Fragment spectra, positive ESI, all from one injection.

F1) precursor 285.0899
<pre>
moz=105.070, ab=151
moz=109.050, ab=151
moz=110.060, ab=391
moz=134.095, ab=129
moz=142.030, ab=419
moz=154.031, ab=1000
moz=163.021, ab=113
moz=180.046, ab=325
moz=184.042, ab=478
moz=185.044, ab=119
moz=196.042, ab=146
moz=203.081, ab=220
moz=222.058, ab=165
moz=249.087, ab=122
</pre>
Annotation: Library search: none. Candidate ion formulas, none certain: C12H17N2O4S+ (score 0.13, explains 86%). Retention 0.7 min.

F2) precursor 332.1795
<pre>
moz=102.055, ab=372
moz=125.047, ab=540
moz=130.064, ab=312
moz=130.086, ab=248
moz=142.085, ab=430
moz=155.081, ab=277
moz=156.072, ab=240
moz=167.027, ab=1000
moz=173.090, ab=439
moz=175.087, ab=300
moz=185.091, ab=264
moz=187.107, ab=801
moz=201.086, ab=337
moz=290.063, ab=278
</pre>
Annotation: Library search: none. No confident formula. Fragments with one fitting formula: 102.055 C4H8NO2+. Retention 1.1 min.

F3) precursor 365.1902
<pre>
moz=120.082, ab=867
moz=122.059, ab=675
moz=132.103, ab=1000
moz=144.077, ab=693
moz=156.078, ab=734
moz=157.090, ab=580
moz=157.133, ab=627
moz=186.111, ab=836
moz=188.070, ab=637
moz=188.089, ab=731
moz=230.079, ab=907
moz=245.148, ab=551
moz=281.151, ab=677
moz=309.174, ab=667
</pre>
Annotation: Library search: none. No confident formula. Fragments with one fitting formula: 132.103 C6H14NO2+, 120.082 C8H10N+. Possible markers: 120.082 (phenylalanine immonium). Retention 1.2 min.

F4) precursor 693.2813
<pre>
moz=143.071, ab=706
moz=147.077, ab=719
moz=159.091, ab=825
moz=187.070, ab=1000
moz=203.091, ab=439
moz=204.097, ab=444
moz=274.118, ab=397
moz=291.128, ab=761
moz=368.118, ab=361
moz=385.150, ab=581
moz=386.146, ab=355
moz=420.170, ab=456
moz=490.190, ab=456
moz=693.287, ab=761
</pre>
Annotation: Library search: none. No confident formula. Retention 1.4 min.

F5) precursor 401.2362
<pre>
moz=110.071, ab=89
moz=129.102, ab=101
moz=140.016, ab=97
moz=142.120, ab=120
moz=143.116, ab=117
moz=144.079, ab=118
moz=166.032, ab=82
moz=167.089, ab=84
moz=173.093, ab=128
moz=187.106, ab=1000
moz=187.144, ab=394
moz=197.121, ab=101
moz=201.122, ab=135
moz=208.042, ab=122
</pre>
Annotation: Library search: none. No confident formula. Retention 1.4 min.

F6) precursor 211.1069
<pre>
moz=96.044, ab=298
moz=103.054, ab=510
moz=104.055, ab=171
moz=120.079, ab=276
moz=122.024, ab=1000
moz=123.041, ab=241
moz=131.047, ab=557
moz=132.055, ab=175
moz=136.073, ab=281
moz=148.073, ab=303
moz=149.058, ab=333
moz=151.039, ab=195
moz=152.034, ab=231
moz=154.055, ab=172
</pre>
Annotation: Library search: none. No confident formula. Mass differences fit C3H9N to 152.034, C2H5NO2 to 136.073. Retention 1.5 min.

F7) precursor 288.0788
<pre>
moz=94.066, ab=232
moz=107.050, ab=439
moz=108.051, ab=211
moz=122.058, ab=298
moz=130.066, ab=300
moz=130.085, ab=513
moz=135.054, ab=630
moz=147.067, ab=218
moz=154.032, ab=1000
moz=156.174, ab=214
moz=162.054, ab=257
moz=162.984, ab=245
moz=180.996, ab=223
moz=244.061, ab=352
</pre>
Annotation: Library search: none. No confident formula. Fragments with one fitting formula: 130.066 C9H8N+, 94.066 C6H8N+. Possible markers: 130.066 (indole methylene). Retention 1.7 min.

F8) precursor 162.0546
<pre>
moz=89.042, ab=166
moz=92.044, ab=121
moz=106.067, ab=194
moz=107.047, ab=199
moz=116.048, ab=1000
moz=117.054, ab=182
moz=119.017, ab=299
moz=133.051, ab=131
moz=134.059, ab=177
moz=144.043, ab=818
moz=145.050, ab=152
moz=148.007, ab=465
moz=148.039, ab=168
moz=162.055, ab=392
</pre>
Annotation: Best ion formula, uncertain: C9H8NO2+. This scan alone may not settle the call. Retention 1.9 min.

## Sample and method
The study covers: Homo sapiens, Rattus norvegicus
Instrument: maXis
Preparation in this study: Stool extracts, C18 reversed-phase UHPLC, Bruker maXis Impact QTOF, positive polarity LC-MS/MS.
Material: stool
Method: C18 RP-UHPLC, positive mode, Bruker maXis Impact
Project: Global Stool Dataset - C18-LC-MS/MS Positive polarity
Keywords: Stool
MassIVE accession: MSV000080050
